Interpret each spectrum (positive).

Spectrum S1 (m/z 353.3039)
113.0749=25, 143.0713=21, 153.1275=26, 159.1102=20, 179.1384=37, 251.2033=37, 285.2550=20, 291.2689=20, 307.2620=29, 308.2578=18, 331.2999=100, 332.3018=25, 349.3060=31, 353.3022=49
Best ion formula, uncertain: C22H41O3+. This scan alone may not settle the call. Some main peaks are unassigned, so the spectrum may be mixed. It comes off at 482 s.

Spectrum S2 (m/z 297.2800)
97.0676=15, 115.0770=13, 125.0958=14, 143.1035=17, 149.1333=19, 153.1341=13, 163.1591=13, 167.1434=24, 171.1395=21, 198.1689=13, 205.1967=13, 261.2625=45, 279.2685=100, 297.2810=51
Best ion formula, uncertain: C19H37O2+. It comes off at 483 s.

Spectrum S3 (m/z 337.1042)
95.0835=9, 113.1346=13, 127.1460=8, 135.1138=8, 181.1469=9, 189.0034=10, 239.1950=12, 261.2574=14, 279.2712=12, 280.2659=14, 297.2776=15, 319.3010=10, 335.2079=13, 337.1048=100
Best ion formula, uncertain: C18H18NaO5+. This scan alone may not settle the call. It comes off at 484 s.

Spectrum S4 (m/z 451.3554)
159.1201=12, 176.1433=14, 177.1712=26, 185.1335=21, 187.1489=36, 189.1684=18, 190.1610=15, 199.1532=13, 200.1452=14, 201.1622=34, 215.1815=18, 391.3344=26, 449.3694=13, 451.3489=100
Neutral losses: C2H4O2 to 391.3344. Formula: undetermined. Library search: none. It comes off at 485 s.

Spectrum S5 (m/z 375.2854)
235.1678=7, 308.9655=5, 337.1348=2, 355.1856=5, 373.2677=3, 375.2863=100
Best ion formula, uncertain: C24H39O3+. This scan alone may not settle the call. It comes off at 486 s.

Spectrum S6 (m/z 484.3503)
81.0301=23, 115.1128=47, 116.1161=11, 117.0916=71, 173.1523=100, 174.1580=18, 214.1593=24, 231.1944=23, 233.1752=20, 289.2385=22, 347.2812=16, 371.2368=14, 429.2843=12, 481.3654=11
Best ion formula, uncertain: C23H50NO9+. This scan alone may not settle the call. It comes off at 487 s.
Assigned peaks: m/z 115.1128 C7H15O+; m/z 117.0916 C6H13O2+; m/z 173.1523 C10H21O2+; m/z 214.1593 C15H20N+; m/z 231.1944 C13H27O3+; m/z 233.1752 C12H25O4+; m/z 289.2385 C16H33O4+ (loss of C7H17NO5)

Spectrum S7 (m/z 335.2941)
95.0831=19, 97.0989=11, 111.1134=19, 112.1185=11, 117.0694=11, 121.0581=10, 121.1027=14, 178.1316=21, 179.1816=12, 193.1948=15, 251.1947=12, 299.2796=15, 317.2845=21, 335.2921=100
A weak lead: FA 22:3, C22H38O2, [M+H]+. It comes off at 488 s.

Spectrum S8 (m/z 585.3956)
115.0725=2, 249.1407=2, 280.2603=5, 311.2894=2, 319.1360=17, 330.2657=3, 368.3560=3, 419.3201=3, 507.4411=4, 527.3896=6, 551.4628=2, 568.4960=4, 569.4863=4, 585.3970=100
The ion is C30H58NaO9+. This scan alone may not settle the call. It comes off at 488 s.

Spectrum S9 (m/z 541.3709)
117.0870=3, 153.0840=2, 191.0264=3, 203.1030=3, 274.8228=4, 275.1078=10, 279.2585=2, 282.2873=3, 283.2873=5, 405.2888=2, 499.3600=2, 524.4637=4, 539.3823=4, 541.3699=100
Best ion formula, uncertain: C28H54NaO8+. This scan alone may not settle the call. It comes off at 488 s.

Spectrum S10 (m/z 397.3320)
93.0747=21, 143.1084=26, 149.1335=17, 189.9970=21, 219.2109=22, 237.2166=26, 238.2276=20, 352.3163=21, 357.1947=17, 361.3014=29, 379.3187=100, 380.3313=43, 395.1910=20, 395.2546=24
Best ion formula, uncertain: C24H45O4+. Some main peaks are unassigned, so the spectrum may be mixed. It comes off at 488 s.

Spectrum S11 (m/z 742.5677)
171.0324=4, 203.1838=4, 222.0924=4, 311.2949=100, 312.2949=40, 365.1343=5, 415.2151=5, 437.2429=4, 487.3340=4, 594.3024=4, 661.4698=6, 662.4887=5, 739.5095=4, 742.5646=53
Tentatively CCCCCCCCCCCCCCCCCC(=O)OCCOCCOCCOCCOCCOCCOCCOCCOCCOCCO or a related isomer (C38H76O12, [M+NH4]+). Likely class: Fatty Acyls. This scan alone may not settle the call. It comes off at 490 s.
Assigned peaks: m/z 222.0924 C15H12NO+; m/z 311.2949 C20H39O2+; m/z 415.2151 C17H35O11+; m/z 742.5646 C38H80NO12+ precursor
Ranked candidates for C38H76O12 [M+NH4]+: CCCCCCCCCCCCCCCCCC(=O)OCCOCCOCCOCCOCCOCCOCCOCCOCCOCCO: 0.63; other: 0.37

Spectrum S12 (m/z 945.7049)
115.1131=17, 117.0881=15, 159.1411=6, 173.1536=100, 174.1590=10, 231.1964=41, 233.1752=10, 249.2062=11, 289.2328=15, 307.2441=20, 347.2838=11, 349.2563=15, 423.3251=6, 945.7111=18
Best ion formula, uncertain: C49H101O16+. It comes off at 490 s.
Assigned peaks: m/z 173.1536 C10H21O2+; m/z 231.1964 C13H27O3+; m/z 233.1752 C12H25O4+; m/z 249.2062 C13H29O4+; m/z 307.2441 C23H31+; m/z 349.2563 C18H37O6+; m/z 423.3251 C29H43O2+; m/z 945.7111 C49H101O16+ precursor
Ranked candidates for C49H100O16 [M+H]+: CCCCOC(C)COC(C)COC(C)COC(C)COC(C)COC(C)COC(C)COC(C)COC(C)COC(C)COC(C)COC(C)COC(C)COC(C)COC(C)CO: 0.11; CCCCOCC(C)OCC(C)OCC(C)OCC(C)OCC(C)OCC(C)OCC(C)OCC(C)OCC(C)OCC(C)OCC(C)OCC(C)OCC(C)OCC(C)OCC(C)O (in silico): 0.07; CC(C)COC(C)COC(C)COC(C)COC(C)COC(C)COC(C)COC(C)COC(C)COC(C)COC(C)COC(C)COC(C)COC(C)COC(C)COC(C)CO: 0.06; other: 0.76

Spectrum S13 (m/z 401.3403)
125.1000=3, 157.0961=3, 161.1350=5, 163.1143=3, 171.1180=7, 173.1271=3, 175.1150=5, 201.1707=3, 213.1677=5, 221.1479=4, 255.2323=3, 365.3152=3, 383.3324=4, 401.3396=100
The ion is C27H45O2+. It comes off at 491 s.

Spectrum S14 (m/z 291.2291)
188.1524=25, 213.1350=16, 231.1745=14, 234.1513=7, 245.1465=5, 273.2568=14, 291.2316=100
Best ion formula, uncertain: C17H32NaO2+. This ion alone may not settle the call. It comes off at 491 s.

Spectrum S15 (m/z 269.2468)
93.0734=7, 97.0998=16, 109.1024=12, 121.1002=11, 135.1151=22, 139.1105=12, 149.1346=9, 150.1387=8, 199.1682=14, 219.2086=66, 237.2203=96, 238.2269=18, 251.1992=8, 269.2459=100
The ion is C17H33O2+. It comes off at 492 s.
Assigned peaks: m/z 97.0998 C7H13+ (loss of C10H20O2); m/z 121.1002 C9H13+ (loss of C8H20O2); m/z 139.1105 C9H15O+ (loss of C8H18O); m/z 199.1682 C12H23O2+ (loss of C5H10); m/z 219.2086 C16H27+ (loss of CH6O2); m/z 237.2203 C16H29O+ (loss of CH4O); m/z 269.2459 C17H33O2+ precursor

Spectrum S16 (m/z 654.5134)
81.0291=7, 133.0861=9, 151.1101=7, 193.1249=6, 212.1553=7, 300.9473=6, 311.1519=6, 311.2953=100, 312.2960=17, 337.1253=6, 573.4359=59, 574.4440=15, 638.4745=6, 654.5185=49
Ion C34H72NO10+, likely [M+NH4]+ of C34H68O10; structure open. It comes off at 492 s.
Assigned peaks: m/z 311.2953 C20H39O2+; m/z 573.4359 C32H61O8+ (loss of C2H11NO2); m/z 654.5185 C34H72NO10+ precursor
Ranked candidates for C34H68O10 [M+NH4]+: CCCCCCCCCCCCCCCCCC(=O)OCCOCCOCCOCCOCCOCCOCCOCCO: 0.38; CC(C)CCCCCCCCCCCCCCC(=O)OCCOCCOCCOCCOCCOCCOCCOCCO: 0.03; other: 0.59

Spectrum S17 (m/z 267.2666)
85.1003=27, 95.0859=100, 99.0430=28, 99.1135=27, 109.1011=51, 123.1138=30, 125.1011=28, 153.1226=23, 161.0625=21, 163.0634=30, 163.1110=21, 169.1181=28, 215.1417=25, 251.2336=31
Best ion formula, uncertain: C18H35O+. Some main peaks are unassigned, so the spectrum may be mixed. It comes off at 493 s.

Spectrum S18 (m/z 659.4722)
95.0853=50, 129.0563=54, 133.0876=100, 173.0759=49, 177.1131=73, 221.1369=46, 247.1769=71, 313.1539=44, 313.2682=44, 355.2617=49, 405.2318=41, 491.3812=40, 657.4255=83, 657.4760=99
Best ion formula, uncertain: C34H68NaO10+. This ion alone may not settle the call. Some main peaks are unassigned, so the spectrum may be mixed. It comes off at 494 s.

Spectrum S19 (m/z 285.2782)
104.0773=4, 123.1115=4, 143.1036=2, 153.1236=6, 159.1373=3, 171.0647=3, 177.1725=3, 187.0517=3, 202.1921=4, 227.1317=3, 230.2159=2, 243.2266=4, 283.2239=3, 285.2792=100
The ion is C18H37O2+. This scan alone may not settle the call. It comes off at 495 s.

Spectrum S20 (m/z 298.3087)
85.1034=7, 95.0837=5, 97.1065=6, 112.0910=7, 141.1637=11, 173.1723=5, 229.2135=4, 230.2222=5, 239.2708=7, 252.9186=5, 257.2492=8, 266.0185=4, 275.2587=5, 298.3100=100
Best ion formula, uncertain: C19H40NO+. It comes off at 496 s.

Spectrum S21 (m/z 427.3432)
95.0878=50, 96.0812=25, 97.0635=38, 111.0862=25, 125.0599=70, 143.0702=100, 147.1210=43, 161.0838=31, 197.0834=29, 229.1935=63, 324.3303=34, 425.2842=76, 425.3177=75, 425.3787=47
Best ion formula, uncertain: C25H47O5+. This scan alone may not settle the call. Some main peaks are unassigned, so the spectrum may be mixed. It comes off at 498 s.

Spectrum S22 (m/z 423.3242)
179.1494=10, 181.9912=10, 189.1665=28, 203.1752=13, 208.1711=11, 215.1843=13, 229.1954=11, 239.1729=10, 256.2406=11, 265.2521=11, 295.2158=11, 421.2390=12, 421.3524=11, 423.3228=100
Best ion formula, uncertain: C29H43O2+. This scan alone may not settle the call. It comes off at 498 s.

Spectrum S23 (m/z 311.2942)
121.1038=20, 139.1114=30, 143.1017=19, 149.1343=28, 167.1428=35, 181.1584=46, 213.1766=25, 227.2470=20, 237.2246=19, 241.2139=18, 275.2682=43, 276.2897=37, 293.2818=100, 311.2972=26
The ion is C20H39O2+. It comes off at 499 s.

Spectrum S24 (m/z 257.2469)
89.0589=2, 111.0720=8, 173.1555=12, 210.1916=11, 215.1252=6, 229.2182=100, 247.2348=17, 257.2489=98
The ion is C16H33O2+. This scan alone may not settle the call. It comes off at 499 s.

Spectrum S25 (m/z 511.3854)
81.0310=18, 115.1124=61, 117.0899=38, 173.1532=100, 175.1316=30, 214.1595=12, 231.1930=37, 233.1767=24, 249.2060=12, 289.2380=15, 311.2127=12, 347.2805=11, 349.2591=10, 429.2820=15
Fragments with one fitting formula: 115.1124 C7H15O+. Formula candidates: C27H51N4O5+ (88% of fragment height). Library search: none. It comes off at 500 s.

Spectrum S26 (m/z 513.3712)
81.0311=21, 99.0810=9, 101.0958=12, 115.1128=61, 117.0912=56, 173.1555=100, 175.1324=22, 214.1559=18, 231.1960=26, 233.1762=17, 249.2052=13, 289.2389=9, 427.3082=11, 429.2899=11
Fragments with one fitting formula: 115.1128 C7H15O+, 99.0810 C6H11O+. Formula: undetermined. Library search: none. It comes off at 500 s.

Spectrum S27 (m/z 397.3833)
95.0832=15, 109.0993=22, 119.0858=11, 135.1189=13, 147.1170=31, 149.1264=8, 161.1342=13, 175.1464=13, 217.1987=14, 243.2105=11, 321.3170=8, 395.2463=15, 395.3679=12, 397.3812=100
Best ion formula, uncertain: C29H49+. It comes off at 501 s.

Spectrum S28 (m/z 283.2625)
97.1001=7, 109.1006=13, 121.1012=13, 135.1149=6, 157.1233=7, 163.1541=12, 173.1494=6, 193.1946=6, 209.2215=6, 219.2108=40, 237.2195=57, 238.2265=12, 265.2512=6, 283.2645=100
A weak lead: FA 16:1 ethyl ester, C18H34O2, [M+H]+. It comes off at 503 s.
Assigned peaks: m/z 97.1001 C7H13+ (loss of C11H22O2); m/z 109.1006 C8H13+ (loss of C10H22O2); m/z 121.1012 C9H13+ (loss of C9H22O2); m/z 157.1233 C9H17O2+ (loss of C9H18); m/z 193.1946 C14H25+ (loss of C4H10O2); m/z 219.2108 C16H27+ (loss of C2H8O2); m/z 237.2195 C16H29O+ (loss of C2H6O); m/z 265.2512 C18H33O+ (loss of H2O); m/z 283.2645 C18H35O2+ precursor

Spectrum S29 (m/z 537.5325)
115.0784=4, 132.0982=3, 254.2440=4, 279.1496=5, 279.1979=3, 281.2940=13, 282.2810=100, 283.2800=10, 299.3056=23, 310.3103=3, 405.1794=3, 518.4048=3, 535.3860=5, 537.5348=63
Tentatively N-[2-(hexadecanoylamino)ethyl]hexadecanamide, CCCCCCCCCCCCCCCC(=O)NCCNC(=O)CCCCCCCCCCCCCCC or a related isomer (C34H68N2O2, [M+H]+). It comes off at 503 s.
Assigned peaks: m/z 281.2940 C18H37N2+; m/z 282.2810 C18H36NO+; m/z 299.3056 C18H39N2O+; m/z 537.5348 C34H69N2O2+ precursor
Ranked candidates for C34H68N2O2 [M+H]+: N-[2-(hexadecanoylamino)ethyl]hexadecanamide, CCCCCCCCCCCCCCCC(=O)NCCNC(=O)CCCCCCCCCCCCCCC: 0.63; other: 0.37

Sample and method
Species: Homo sapiens
Acquired on: maXis
Preparation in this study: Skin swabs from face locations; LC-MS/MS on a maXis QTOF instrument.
This injection: time: day 14, 84 hours after use; treatment: Colgate facial cleanser; material: facial skin swab
Dataset: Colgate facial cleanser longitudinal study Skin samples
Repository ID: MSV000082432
